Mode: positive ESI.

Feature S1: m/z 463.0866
{69.034, 4} <C4H5O+>
{70.929, 4}
{71.014, 3}
{73.029, 4}
{85.029, 9} <C4H5O2+>
{113.024, 14} <C5H5O3+>
{137.022, 3}
{139.042, 3}
{141.020, 5}
{153.021, 3}
{154.113, 4}
{159.026, 6}
{165.018, 6} <C8H5O4+>
{166.026, 3}
{192.000, 3}
{229.049, 4}
{231.069, 3}
{239.032, 3}
{243.061, 4}
{286.044, 3}
{287.055, 100} <C15H11O6+ loss of C6H8O6>
{288.059, 12}
{303.048, 65}
{304.053, 4}
Annotation: Ion C21H19O12+, likely [M+H]+ of C21H18O12; structure open. A better scan would help confirm this. Eluted at 480 s.
Candidates for C21H18O12 [M+H]+, with the chance of each: Scutellarein-7-glucuronide, O=C(O)C1OC(Oc2cc3oc(-c4ccc(O)cc4)cc(=O)c3c(O)c2O)C(O)C(O)C1O, p=0.08; Kaempferol 3-glucuronide, O=C(O)C1OC(Oc2c(-c3ccc(O)cc3)oc3cc(O)cc(O)c3c2=O)C(O)C(O)C1O, p=0.03; something else, p=0.89

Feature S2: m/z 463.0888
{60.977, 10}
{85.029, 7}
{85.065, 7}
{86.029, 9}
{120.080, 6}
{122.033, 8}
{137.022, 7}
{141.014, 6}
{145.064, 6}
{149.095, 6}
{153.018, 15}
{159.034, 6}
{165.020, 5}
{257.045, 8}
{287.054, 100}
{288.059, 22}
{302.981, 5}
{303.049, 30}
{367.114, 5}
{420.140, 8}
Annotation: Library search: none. No confident formula. Low-mass fragments fit 120.080 C8H10N+, 85.065 C5H9O+. Eluted at 485 s.

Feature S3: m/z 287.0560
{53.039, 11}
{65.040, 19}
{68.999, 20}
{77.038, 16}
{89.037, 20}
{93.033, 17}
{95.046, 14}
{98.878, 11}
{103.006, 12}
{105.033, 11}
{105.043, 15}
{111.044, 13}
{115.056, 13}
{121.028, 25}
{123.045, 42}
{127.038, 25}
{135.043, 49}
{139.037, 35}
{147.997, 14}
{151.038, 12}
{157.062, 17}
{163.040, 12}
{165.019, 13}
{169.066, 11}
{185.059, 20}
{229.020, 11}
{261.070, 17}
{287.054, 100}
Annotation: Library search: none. No confident formula. Low-mass fragments fit 93.033 C6H5O+. Eluted at 484 s.

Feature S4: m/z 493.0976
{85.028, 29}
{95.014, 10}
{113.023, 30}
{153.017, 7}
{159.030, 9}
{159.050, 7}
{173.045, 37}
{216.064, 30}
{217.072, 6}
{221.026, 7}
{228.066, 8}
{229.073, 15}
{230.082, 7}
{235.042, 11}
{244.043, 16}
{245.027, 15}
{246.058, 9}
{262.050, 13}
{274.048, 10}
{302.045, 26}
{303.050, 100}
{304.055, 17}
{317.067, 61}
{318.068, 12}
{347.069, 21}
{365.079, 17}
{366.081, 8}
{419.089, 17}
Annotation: Composition C22H21O13+; not identified further. A better scan would help confirm this. Eluted at 484 s.

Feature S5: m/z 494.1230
{84.045, 20} <C4H6NO+>
{98.861, 12}
{107.063, 7} <C3H11N2S+>
{155.036, 7}
{155.079, 12}
{165.041, 7}
{191.056, 8}
{204.066, 17} <C11H10NO3+>
{213.072, 7}
{215.057, 7}
{216.064, 82}
{217.032, 10} <C12H9O2S+>
{217.072, 17} <C12H11NO3+•>
{218.084, 7} <C9H16NO3S+>
{219.010, 9} <C11H7O3S+>
{228.068, 8} <C10H14NO3S+>
{230.076, 9} <C8H12N3O5+>
{233.025, 7}
{235.044, 10} <C8H11O8+>
{241.025, 10}
{244.043, 23} <C13H10NO2S+>
{245.028, 75}
{246.060, 14} <C9H12NO7+>
{263.062, 7} <C16H11N2S+>
{347.069, 35} <C16H15N2O5S+ loss of C5H9NO4>
{365.080, 100} <C16H17N2O6S+ loss of C5H7NO3>
{419.090, 13} <C19H19N2O7S+ loss of C2H5NO2>
{494.119, 21} <precursor>
Annotation: Best ion formula, uncertain: C21H24N3O9S+. Eluted at 477 s.
Candidates for C21H23N3O9S [M+H]+, with the chance of each: CC1=C(SCC(NC(=O)CCC(N)C(=O)O)C(=O)NCC(=O)O)C(=O)c2c(O)cccc2C1=O, p=0.12; something else, p=0.88

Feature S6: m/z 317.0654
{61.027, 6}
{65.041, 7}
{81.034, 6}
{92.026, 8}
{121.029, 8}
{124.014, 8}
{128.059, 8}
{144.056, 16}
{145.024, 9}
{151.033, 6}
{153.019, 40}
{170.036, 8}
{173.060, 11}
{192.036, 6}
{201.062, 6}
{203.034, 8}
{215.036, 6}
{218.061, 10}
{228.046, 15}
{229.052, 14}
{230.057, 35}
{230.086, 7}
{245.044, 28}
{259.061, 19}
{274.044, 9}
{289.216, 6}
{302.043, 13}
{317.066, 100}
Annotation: Best ion formula, uncertain: C16H13O7+. Eluted at 476 s.

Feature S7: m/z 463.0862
{85.029, 10} <C4H5O2+>
{107.050, 3}
{113.023, 8} <C5H5O3+>
{159.031, 5}
{287.055, 100} <C15H11O6+ loss of C6H8O6>
{288.059, 12}
{341.103, 9}
{425.121, 4}
Annotation: [M+H]+ of C21H18O12; probably Kaempferol 3-glucuronide, O=C(O)C1OC(Oc2c(-c3ccc(O)cc3)oc3cc(O)cc(O)c3c2=O)C(O)C(O)C1O or a near isomer. Class: Flavonoids. Eluted at 469 s.
Candidates for C21H18O12 [M+H]+, with the chance of each: Kaempferol 3-glucuronide, O=C(O)C1OC(Oc2c(-c3ccc(O)cc3)oc3cc(O)cc(O)c3c2=O)C(O)C(O)C1O, p=0.31; something else, p=0.69

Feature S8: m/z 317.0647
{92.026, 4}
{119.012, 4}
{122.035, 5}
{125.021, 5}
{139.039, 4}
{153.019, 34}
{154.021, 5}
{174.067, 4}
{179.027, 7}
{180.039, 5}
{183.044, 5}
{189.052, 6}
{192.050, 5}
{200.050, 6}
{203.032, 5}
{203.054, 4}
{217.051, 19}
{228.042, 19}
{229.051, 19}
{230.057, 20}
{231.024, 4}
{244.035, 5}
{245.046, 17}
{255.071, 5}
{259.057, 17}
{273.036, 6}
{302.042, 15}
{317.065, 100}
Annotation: Composition C16H13O7+; not identified further. Eluted at 477 s.

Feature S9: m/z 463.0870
{69.971, 5}
{70.065, 6}
{73.030, 3}
{85.028, 13} <C4H5O2+>
{88.042, 4}
{105.034, 3}
{107.047, 6}
{108.054, 5}
{113.020, 8}
{130.106, 3}
{133.063, 3}
{147.061, 3}
{152.069, 3}
{153.021, 4}
{159.029, 3}
{165.016, 3}
{174.057, 5}
{213.088, 3}
{226.058, 5}
{235.060, 3}
{274.038, 4}
{287.019, 3}
{287.054, 100} <C15H11O6+ loss of C6H8O6>
{288.058, 21}
{303.049, 4}
{311.097, 5}
{325.116, 4}
{406.783, 4}
Annotation: Ion C21H19O12+, likely [M+H]+ of C21H18O12; structure open. Class: Flavonoids. Eluted at 468 s.
Candidates for C21H18O12 [M+H]+, with the chance of each: Scutellarein-7-glucuronide, O=C(O)C1OC(Oc2cc3oc(-c4ccc(O)cc4)cc(=O)c3c(O)c2O)C(O)C(O)C1O, p=0.12; Kaempferol 3-glucuronide, O=C(O)C1OC(Oc2c(-c3ccc(O)cc3)oc3cc(O)cc(O)c3c2=O)C(O)C(O)C1O, p=0.04; something else, p=0.84

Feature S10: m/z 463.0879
{73.028, 4} <C3H5O2+>
{85.027, 5} <C4H5O2+>
{113.025, 10}
{121.030, 3}
{127.039, 5} <C6H7O3+>
{141.017, 8}
{153.017, 5} <C7H5O4+>
{195.832, 4}
{287.055, 100} <C15H11O6+ loss of C6H8O6>
{288.059, 8}
{303.050, 36} <C15H11O7+ loss of C6H8O5>
Annotation: [M+H]+ of C21H18O12; a weak lead is Kaempferol 3-glucuronide, O=C(O)C1OC(Oc2c(-c3ccc(O)cc3)oc3cc(O)cc(O)c3c2=O)C(O)C(O)C1O or something close to it. Class: Flavonoids. Eluted at 479 s.
Candidates for C21H18O12 [M+H]+, with the chance of each: Kaempferol 3-glucuronide, O=C(O)C1OC(Oc2c(-c3ccc(O)cc3)oc3cc(O)cc(O)c3c2=O)C(O)C(O)C1O, p=0.19; O=CC(O)C(O)C(O)C(O)C(=O)Oc1c(-c2ccc(O)cc2)oc2cc(O)cc(O)c2c1=O, p=0.06; something else, p=0.75

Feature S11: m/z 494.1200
{84.044, 16} <C4H6NO+>
{85.029, 13}
{95.012, 7} <C5H3O2+>
{113.024, 26} <C5H5O3+>
{127.041, 6}
{129.063, 6}
{145.050, 12}
{173.042, 17} <C11H9S+>
{189.054, 10} <C11H9O3+>
{204.064, 7} <C11H10NO3+>
{212.067, 6} <C8H10N3O4+>
{216.064, 36}
{217.032, 6} <C12H9O2S+>
{228.063, 7} <C5H14N3O5S+>
{229.070, 7} <C10H13O6+>
{244.042, 14} <C13H10NO2S+>
{245.024, 12} <C11H7N3O2S+•>
{273.021, 7} <C14H9O4S+>
{302.039, 7} <C13H8N3O6+ loss of C8H16O3S>
{303.050, 100}
{304.053, 32}
{317.063, 37} <C20H13O2S+ loss of CH11N3O7>
{318.073, 7}
{347.071, 22} <C19H13N3O2S+•>
{365.080, 36} <C16H17N2O6S+ loss of C5H7NO3>
{366.088, 7}
{419.088, 23} <C19H19N2O7S+ loss of C2H5NO2>
{494.125, 15} <precursor>
Annotation: [M+H]+ of C21H23N3O9S; a weak lead is CC1=C(SCC(NC(=O)CCC(N)C(=O)O)C(=O)NCC(=O)O)C(=O)c2c(O)cccc2C1=O or something close to it. Class: Carboxylic acids and derivatives. Eluted at 483 s.
Candidates for C21H23N3O9S [M+H]+, with the chance of each: CC1=C(SCC(NC(=O)CCC(N)C(=O)O)C(=O)NCC(=O)O)C(=O)c2c(O)cccc2C1=O, p=0.33; something else, p=0.67

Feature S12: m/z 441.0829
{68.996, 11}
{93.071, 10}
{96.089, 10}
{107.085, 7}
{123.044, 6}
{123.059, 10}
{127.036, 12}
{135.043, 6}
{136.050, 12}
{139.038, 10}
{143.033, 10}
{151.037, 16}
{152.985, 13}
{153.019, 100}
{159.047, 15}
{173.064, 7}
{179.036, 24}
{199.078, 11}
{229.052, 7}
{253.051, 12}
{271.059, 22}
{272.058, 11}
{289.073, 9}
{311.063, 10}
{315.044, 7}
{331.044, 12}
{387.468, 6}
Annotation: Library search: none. No confident formula. Low-mass fragments fit 123.044 C7H7O2+, 107.085 C8H11+. Eluted at 474 s.

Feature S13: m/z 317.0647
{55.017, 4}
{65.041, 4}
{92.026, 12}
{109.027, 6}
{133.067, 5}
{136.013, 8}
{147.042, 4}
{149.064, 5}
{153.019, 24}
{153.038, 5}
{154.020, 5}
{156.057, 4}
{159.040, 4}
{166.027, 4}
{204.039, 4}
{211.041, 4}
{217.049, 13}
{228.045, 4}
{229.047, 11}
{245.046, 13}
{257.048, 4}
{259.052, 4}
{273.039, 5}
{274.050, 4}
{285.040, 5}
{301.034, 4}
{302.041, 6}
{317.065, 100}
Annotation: Composition C16H13O7+; not identified further. Eluted at 480 s.

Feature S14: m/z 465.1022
{83.020, 4}
{97.032, 4}
{111.004, 4}
{114.025, 4}
{121.026, 3}
{147.047, 3}
{153.016, 8}
{159.028, 3}
{160.034, 3}
{167.023, 3}
{228.042, 3}
{257.041, 5}
{287.055, 34} <C15H11O6+ loss of C6H10O6>
{288.056, 15}
{303.050, 100} <C15H11O7+ loss of C6H10O5>
{303.103, 5}
{304.053, 11}
{305.064, 4}
{465.103, 3} <precursor>
Annotation: Composition C21H21O12+; not identified further. A better scan would help confirm this. Eluted at 481 s.

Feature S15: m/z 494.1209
{87.074, 11}
{108.063, 11}
{116.016, 11} <C4H6NOS+>
{123.039, 12} <C2H7N2O4+>
{125.071, 11} <C6H9N2O+>
{130.050, 15} <C5H8NO3+>
{189.054, 20} <C11H9O3+>
{193.047, 12}
{204.067, 43} <C14H8N2+•>
{214.080, 19}
{216.066, 75} <C12H10NO3+>
{217.034, 21} <C8H9O7+>
{235.044, 13} <C8H11O8+>
{244.043, 54} <C13H10NO2S+>
{245.027, 55} <C7H7N3O7+•>
{246.058, 24} <C13H12NO2S+>
{262.054, 24}
{267.089, 13}
{290.050, 11} <C10H12NO9+>
{347.071, 46} <C19H13N3O2S+•>
{348.074, 14}
{356.072, 12} <C13H14N3O9+ loss of C8H10S>
{365.079, 100} <C16H17N2O6S+ loss of C5H7NO3>
{365.160, 12}
{367.071, 19} <C16H17NO7S+•>
{419.094, 21} <C18H17N3O9+•>
{476.109, 12}
{494.122, 47} <precursor>
Annotation: Ion C21H24N3O9S+, likely [M+H]+ of C21H23N3O9S; structure open. Class: Carboxylic acids and derivatives. A better scan would help confirm this. Eluted at 477 s.
Candidates for C21H23N3O9S [M+H]+, with the chance of each: CC1=C(SCC(NC(=O)CCC(N)C(=O)O)C(=O)NCC(=O)O)C(=O)c2c(O)cccc2C1=O, p=0.36; something else, p=0.64

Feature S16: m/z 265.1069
{74.901, 11}
{89.037, 11}
{91.053, 15}
{92.056, 10}
{102.045, 42} <C8H6+•>
{115.054, 98} <C9H7+ loss of C5H10O5>
{116.058, 24}
{117.071, 83}
{128.061, 22}
{129.065, 13}
{130.040, 21}
{145.064, 51} <C10H9O+ loss of C4H8O4>
{146.068, 13}
{147.041, 30}
{155.061, 22}
{156.057, 18} <C11H8O+•>
{157.026, 11}
{160.052, 19} <C10H8O2+•>
{173.060, 100} <C11H9O2+ loss of C3H8O3>
{174.067, 17} <C11H10O2+•>
{175.038, 21} <C10H7O3+ loss of C4H10O2>
{175.076, 15} <C11H11O2+ loss of C3H6O3>
{187.072, 10}
{190.063, 58} <C11H10O3+•>
{191.068, 18}
{205.086, 76} <C12H13O3+ loss of C2H4O2>
{217.086, 74} <C13H13O3+ loss of CH4O2>
{218.089, 20}
Annotation: Best ion formula, uncertain: C14H17O5+. Eluted at 469 s.
Candidates for C14H16O5 [M+H]+, with the chance of each: COC(=O)C=CC=Cc1cc(OC)c(O)c(OC)c1, p=0.37; something else, p=0.63

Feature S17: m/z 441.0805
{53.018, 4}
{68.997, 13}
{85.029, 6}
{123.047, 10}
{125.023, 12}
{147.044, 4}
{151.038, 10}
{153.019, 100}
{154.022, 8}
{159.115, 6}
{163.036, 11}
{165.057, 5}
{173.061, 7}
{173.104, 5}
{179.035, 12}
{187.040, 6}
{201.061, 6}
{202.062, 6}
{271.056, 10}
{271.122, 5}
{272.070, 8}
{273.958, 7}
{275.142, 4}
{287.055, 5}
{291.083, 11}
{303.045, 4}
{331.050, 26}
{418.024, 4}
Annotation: Composition C22H17O10+; not identified further. Eluted at 475 s.

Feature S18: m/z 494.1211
{83.059, 10}
{84.045, 36} <C4H6NO+>
{109.075, 17} <C6H9N2+>
{129.066, 12} <C5H9N2O2+>
{130.059, 11}
{135.056, 13}
{155.082, 13} <C7H11N2O2+>
{189.054, 35} <C11H9O3+>
{190.055, 14}
{203.072, 12}
{204.067, 19}
{215.058, 11} <C6H15O6S+>
{216.066, 100} <C12H10NO3+>
{217.031, 15}
{217.069, 12}
{222.031, 10}
{228.066, 20}
{244.041, 31}
{245.027, 62} <C7H7N3O7+•>
{246.030, 10}
{247.018, 13}
{262.054, 46} <C9H12NO8+>
{268.076, 12} <C7H14N3O8+>
{328.069, 12} <C10H18NO9S+ loss of C11H6N2>
{347.068, 71} <C16H15N2O5S+ loss of C5H9NO4>
{365.079, 50} <C16H17N2O6S+ loss of C5H7NO3>
{419.093, 29}
{494.125, 34} <precursor>
Annotation: Best ion formula, uncertain: C21H24N3O9S+. Eluted at 476 s.
Candidates for C21H23N3O9S [M+H]+, with the chance of each: CC1=C(SCC(NC(=O)CCC(N)C(=O)O)C(=O)NCC(=O)O)C(=O)c2c(O)cccc2C1=O, p=0.12; something else, p=0.88

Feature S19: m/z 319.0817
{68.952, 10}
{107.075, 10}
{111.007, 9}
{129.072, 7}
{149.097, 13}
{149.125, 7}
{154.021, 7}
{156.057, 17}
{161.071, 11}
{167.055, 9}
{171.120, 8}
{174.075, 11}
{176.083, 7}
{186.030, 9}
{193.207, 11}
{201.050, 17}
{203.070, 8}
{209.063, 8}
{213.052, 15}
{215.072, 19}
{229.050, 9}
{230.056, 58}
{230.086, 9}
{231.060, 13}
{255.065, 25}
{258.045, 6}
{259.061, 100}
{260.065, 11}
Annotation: Composition C16H15O7+; not identified further. A better scan would help confirm this. Eluted at 473 s.

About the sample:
Organism: Nepenthes x ventrata
MS platform: Bruker Daltonics maXis series
Extract: polar (methanol buffer)
Time: 72 h
Method: concentrated injection, positive mode
Material: leaf blade
Treatment: fed Drosophila melanogaster
Project: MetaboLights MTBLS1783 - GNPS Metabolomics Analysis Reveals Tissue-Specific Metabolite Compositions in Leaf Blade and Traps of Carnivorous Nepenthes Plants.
